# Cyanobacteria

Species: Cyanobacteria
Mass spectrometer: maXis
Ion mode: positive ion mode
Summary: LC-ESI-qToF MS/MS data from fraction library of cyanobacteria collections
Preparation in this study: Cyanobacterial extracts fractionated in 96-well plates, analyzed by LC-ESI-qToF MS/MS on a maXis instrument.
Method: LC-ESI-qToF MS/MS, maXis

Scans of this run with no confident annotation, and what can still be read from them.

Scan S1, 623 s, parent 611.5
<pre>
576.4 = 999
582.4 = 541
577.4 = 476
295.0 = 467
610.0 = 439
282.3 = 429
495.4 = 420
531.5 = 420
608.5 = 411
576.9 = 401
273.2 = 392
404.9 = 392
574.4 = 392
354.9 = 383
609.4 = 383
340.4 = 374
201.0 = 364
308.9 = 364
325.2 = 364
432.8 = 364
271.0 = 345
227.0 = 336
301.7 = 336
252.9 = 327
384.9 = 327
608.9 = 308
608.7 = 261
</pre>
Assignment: Ion formula probably C39H63O5+. This scan alone may not settle the call.

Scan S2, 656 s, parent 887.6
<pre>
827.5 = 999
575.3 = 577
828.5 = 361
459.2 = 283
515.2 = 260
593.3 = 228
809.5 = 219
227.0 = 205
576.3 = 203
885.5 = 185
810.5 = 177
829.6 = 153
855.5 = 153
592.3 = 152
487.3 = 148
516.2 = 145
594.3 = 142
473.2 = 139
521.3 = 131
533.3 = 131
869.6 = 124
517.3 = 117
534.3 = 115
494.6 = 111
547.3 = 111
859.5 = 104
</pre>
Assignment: Ion formula probably C54H88NaO8+. This scan alone may not settle the call.

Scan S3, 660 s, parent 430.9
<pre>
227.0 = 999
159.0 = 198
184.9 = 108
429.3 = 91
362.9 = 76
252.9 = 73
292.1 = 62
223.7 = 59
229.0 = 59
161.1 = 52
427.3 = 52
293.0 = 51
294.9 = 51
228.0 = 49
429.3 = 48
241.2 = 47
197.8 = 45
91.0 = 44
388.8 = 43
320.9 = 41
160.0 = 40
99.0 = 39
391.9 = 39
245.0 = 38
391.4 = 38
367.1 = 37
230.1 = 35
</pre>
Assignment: Reads as inorganic or metal-containing ion.

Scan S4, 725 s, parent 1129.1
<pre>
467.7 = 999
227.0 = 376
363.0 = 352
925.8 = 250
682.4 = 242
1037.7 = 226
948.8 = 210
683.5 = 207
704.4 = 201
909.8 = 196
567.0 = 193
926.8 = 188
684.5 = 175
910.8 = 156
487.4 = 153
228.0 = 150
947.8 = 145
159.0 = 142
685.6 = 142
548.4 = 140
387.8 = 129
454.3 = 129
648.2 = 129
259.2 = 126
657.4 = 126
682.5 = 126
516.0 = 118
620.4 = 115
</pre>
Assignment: Ion formula probably C68H142N3O8+. Another ion of the same compound would help confirm this.
